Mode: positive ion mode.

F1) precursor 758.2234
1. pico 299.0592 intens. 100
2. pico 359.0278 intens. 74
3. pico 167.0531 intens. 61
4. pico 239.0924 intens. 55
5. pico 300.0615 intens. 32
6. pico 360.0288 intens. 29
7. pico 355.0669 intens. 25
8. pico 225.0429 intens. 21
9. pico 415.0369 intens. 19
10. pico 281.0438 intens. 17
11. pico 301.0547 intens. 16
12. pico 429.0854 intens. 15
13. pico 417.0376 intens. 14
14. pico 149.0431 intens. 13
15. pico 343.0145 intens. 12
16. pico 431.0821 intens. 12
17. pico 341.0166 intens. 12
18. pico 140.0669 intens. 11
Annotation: Likely siloxane background ion. It comes off at 267 s.

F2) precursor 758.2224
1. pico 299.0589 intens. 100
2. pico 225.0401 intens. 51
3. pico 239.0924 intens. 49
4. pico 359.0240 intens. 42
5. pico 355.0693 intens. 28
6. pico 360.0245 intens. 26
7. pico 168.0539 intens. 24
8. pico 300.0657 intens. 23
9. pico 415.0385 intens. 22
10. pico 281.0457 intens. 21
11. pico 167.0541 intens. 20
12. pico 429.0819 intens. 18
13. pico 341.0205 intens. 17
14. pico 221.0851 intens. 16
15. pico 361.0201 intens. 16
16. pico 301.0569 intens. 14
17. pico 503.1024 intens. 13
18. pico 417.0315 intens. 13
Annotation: Likely siloxane background ion. It comes off at 268 s.

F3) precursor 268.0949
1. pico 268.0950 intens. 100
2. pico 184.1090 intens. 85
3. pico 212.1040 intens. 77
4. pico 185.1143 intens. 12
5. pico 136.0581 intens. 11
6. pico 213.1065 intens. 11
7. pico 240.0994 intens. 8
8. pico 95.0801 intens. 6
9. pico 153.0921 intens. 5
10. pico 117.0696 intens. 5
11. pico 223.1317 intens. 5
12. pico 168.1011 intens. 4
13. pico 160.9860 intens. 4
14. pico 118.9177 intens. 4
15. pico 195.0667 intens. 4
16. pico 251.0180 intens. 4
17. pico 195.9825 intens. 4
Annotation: Best ion formula, uncertain: C16H14NO3+. A better scan would help confirm this. Much of the strong signal is not assigned to this ion. It comes off at 290 s.

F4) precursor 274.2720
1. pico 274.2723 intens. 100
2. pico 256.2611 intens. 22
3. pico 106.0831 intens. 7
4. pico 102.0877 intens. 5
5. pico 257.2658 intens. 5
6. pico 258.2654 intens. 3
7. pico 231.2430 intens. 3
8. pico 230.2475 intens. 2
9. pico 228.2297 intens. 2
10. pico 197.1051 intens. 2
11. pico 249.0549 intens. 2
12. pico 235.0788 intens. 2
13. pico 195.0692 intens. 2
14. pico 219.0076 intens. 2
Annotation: Composition C16H36NO2+; not identified further. A better scan would help confirm this. It comes off at 296 s.

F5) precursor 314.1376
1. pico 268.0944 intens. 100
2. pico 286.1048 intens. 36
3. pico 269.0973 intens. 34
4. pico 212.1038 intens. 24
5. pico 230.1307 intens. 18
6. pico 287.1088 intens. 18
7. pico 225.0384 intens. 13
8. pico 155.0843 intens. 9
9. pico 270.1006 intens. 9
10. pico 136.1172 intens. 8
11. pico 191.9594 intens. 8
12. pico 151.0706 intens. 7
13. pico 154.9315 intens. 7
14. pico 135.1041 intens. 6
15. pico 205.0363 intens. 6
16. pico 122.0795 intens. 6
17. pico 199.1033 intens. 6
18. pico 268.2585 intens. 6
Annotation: Composition C18H20NO4+; not identified further. A better scan would help confirm this. It comes off at 347 s.

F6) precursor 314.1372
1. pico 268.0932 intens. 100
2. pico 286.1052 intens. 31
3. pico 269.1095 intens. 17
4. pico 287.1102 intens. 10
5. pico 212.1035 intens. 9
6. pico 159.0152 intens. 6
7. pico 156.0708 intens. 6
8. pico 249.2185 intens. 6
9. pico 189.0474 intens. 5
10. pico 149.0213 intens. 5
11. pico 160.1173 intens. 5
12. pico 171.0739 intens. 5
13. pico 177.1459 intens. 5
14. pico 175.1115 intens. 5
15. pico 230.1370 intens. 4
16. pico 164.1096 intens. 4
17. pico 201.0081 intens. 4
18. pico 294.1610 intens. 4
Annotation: Composition C18H20NO4+; not identified further. A better scan would help confirm this. Much of the strong signal is not assigned to this ion. It comes off at 351 s.

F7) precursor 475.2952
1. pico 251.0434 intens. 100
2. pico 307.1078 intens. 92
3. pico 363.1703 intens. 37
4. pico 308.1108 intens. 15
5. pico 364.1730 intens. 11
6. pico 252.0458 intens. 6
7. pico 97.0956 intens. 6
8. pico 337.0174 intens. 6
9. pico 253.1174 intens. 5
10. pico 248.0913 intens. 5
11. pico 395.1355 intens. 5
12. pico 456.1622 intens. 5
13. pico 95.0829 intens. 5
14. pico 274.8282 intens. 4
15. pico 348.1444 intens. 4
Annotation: Best ion formula, uncertain: C28H44O4P+. A better scan would help confirm this. It comes off at 424 s.
Peak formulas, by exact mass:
363.1703 = C20H28O4P+
307.1078 = C16H20O4P+
Candidates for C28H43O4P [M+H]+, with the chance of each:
CC(C)(C)CC(C)(C)c1ccc(OP(=O)(O)Oc2ccc(C(C)(C)CC(C)(C)C)cc2)cc1 (0.21)
bis(4-tert-butylphenyl) 2-ethylhexyl phosphate, CCCCC(CC)COP(=O)(Oc1ccc(C(C)(C)C)cc1)Oc1ccc(C(C)(C)C)cc1 (0.04)
bis(2,4-ditert-butylphenyl) hydrogen phosphate, CC(C)(C)c1ccc(OP(=O)(O)Oc2ccc(C(C)(C)C)cc2C(C)(C)C)c(C(C)(C)C)c1 (0.04)
bis(4-octylphenyl) hydrogen phosphate, CCCCCCCCc1ccc(OP(=O)(O)Oc2ccc(CCCCCCCC)cc2)cc1 (0.03)
other (0.68)

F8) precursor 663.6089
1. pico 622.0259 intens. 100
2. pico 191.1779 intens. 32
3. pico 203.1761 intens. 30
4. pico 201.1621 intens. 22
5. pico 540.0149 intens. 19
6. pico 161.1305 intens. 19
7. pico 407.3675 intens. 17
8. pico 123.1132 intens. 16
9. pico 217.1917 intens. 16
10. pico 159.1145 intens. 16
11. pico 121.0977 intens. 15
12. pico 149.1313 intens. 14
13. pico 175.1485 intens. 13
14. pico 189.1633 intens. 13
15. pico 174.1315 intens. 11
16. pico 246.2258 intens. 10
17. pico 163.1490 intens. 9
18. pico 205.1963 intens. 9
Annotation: Best ion formula, uncertain: C46H79O2+. A better scan would help confirm this. Much of the strong signal is not assigned to this ion. It comes off at 438 s.

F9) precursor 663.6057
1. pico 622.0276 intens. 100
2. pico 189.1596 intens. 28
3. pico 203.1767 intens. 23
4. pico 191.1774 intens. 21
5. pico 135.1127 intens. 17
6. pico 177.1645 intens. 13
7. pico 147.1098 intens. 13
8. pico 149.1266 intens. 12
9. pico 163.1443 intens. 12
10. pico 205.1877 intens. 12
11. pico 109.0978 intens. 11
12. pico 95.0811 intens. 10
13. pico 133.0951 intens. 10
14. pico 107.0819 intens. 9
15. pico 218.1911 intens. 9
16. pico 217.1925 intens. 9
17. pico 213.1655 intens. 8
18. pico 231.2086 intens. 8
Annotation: Best ion formula, uncertain: C46H79O2+. Much of the strong signal is not assigned to this ion. It comes off at 439 s.

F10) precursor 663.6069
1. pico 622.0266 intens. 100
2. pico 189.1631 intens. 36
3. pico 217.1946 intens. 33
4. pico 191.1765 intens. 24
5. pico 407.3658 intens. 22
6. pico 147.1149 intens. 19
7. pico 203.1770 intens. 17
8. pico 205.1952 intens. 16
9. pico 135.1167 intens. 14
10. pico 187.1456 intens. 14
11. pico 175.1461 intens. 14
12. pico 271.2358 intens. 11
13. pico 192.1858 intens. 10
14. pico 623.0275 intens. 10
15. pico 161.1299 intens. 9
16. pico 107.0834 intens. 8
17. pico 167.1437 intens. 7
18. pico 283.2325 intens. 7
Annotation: Best ion formula, uncertain: C46H79O2+. Much of the strong signal is not assigned to this ion. It comes off at 440 s.

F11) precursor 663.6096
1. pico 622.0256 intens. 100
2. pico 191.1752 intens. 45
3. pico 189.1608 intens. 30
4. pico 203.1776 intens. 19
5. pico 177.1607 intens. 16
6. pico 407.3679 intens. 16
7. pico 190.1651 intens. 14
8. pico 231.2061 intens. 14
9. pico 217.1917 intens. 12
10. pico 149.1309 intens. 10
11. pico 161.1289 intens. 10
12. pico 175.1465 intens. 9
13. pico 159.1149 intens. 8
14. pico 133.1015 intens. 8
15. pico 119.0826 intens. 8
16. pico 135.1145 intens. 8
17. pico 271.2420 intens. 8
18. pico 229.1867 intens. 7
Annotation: Best ion formula, uncertain: C46H79O2+. A better scan would help confirm this. Much of the strong signal is not assigned to this ion. It comes off at 454 s.

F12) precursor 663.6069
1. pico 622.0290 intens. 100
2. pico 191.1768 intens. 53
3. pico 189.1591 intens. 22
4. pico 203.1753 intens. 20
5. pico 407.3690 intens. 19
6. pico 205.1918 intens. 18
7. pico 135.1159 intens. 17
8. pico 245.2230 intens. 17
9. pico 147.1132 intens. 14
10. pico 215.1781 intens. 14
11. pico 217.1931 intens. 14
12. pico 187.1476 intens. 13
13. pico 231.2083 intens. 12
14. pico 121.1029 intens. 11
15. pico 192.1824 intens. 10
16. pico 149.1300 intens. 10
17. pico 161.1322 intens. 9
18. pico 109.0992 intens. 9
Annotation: Best ion formula, uncertain: C46H79O2+. A better scan would help confirm this. Much of the strong signal is not assigned to this ion. It comes off at 456 s.

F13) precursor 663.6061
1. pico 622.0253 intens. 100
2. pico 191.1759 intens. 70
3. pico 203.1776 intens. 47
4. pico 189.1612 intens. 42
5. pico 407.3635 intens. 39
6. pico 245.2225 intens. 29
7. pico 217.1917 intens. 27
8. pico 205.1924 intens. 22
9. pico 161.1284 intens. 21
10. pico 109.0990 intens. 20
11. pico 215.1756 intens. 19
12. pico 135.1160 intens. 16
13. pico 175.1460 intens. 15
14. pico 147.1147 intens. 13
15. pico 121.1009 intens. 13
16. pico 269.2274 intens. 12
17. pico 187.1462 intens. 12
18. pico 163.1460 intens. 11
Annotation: Best ion formula, uncertain: C46H79O2+. Much of the strong signal is not assigned to this ion. It comes off at 459 s.

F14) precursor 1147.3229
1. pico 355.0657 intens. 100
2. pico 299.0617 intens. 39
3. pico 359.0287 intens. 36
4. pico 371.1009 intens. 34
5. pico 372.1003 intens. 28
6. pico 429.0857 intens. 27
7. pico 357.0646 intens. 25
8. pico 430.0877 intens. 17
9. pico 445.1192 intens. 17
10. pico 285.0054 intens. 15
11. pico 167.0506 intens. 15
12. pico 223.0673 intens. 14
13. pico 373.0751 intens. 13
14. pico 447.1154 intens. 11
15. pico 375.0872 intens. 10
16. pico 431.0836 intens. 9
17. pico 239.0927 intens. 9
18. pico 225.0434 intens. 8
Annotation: Likely siloxane background ion. It comes off at 461 s.

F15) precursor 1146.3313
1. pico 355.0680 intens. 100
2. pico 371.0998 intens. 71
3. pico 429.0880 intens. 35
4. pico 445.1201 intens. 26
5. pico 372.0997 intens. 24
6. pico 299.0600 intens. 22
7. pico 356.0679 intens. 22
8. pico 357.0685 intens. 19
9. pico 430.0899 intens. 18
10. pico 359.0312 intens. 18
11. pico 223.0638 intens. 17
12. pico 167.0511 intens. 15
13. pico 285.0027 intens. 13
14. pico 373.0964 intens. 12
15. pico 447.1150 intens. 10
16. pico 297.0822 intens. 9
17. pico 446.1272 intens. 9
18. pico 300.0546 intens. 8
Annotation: Likely siloxane background ion. It comes off at 465 s.

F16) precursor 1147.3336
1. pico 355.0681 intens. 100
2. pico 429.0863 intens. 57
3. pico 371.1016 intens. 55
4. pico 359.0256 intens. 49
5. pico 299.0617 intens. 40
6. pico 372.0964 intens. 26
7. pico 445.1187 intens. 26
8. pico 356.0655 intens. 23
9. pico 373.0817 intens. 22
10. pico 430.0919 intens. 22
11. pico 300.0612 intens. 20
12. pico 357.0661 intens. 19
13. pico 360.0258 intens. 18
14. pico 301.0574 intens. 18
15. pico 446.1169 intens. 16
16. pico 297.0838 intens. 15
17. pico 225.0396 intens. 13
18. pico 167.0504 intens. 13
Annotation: Likely siloxane background ion. It comes off at 469 s.

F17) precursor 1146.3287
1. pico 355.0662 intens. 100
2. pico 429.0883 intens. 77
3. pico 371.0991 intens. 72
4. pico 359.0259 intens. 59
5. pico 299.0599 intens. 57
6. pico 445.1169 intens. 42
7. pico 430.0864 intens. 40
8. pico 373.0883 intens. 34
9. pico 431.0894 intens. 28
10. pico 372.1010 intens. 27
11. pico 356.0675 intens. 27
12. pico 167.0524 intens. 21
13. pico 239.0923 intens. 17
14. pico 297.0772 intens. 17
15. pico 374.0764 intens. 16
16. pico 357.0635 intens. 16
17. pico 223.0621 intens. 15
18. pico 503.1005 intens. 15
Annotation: Likely siloxane background ion. It comes off at 470 s.

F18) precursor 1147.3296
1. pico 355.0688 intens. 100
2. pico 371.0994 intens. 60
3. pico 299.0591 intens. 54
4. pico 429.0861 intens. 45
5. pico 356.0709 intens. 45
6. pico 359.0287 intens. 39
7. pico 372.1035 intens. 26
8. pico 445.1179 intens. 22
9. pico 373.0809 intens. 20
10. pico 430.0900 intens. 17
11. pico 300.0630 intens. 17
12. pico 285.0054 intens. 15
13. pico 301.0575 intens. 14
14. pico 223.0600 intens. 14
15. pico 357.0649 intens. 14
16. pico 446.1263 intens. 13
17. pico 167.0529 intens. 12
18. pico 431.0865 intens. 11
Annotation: Likely siloxane background ion. It comes off at 471 s.

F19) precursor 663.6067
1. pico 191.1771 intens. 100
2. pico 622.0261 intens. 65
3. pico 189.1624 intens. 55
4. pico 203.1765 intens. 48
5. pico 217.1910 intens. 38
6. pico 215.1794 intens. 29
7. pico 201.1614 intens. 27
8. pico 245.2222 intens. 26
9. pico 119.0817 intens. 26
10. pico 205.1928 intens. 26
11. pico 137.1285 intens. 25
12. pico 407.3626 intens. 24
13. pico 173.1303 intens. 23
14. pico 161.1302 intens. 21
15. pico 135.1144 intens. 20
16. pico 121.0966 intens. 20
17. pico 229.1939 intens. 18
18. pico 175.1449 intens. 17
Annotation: Low-mass fragments fit 121.0966 C4H13N2O2+, 119.0817 C4H11N2O2+. It comes off at 475 s.

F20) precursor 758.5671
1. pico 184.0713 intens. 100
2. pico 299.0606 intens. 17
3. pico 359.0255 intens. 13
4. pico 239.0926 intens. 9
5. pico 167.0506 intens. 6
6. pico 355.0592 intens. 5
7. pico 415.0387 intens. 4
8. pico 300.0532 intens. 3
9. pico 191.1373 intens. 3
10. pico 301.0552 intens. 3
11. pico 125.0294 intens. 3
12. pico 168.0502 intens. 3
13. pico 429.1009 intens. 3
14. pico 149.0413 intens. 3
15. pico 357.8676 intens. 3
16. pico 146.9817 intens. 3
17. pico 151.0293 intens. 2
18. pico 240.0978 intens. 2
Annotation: Composition C42H81NO8P+; not identified further. A better scan would help confirm this. It comes off at 476 s.

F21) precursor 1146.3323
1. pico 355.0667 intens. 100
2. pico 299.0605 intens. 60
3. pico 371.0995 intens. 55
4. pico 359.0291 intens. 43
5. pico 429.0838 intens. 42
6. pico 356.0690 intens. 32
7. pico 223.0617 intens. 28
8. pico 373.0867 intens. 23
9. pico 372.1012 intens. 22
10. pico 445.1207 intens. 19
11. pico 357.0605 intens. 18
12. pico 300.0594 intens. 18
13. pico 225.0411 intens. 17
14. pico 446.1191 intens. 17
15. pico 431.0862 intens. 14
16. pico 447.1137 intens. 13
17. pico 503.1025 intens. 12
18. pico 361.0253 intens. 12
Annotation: Likely siloxane background ion. It comes off at 477 s.

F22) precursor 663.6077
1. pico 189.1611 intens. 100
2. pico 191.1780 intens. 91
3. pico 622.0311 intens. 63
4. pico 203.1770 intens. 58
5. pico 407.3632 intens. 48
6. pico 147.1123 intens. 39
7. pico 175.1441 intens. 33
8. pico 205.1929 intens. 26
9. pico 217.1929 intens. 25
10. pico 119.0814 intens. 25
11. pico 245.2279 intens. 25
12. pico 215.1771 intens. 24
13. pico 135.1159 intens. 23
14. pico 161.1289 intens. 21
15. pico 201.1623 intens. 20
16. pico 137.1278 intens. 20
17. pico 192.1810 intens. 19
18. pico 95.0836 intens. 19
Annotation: Low-mass fragments fit 147.1123 C6H15N2O2+, 135.1159 C10H15+, 119.0814 C4H11N2O2+. It comes off at 479 s.

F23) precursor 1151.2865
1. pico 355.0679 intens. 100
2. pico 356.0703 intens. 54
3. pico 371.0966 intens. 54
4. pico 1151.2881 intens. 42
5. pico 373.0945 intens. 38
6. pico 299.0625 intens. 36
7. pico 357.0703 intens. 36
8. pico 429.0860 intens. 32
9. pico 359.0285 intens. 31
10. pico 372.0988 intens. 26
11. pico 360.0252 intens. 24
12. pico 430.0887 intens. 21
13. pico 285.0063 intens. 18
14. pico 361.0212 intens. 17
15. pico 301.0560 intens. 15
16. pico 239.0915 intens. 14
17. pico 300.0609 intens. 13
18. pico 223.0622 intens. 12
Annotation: Likely siloxane background ion. It comes off at 491 s.

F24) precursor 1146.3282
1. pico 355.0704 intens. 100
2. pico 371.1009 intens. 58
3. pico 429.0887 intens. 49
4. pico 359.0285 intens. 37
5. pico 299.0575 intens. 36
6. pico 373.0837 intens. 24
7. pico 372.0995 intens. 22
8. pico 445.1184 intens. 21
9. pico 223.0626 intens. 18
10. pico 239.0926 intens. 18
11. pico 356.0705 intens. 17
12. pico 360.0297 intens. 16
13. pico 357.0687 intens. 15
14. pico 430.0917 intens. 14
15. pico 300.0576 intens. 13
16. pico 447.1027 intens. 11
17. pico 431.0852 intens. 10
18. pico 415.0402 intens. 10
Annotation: Likely siloxane background ion. It comes off at 492 s.

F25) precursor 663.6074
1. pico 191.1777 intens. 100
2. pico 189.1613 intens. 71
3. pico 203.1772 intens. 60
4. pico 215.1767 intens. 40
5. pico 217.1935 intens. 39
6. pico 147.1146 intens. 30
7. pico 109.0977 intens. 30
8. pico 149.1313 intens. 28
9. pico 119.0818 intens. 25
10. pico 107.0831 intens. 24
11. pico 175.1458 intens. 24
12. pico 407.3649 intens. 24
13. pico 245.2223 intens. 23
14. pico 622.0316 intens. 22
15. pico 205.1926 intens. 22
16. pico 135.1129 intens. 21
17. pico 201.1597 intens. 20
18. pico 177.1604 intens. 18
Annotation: Best ion formula, uncertain: C46H79O2+. A better scan would help confirm this. Much of the strong signal is not assigned to this ion. It comes off at 497 s.

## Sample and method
MS platform: maXis
Study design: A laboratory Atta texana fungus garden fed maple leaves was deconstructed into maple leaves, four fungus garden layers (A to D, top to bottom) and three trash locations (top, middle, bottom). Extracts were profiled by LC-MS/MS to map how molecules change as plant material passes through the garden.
Run details: material: standard mix: sulfamethazine, sulfamethizole, sulfachloropyridazine, sulfadimethoxine, amitriptyline, coumarin; extract: methanol (100%); method: C18 reversed phase LC, maXis Q-TOF, ESI positive; run type: standard
Title: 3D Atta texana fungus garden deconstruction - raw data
Tags: Atta texana, Fungus-growing Atta texana
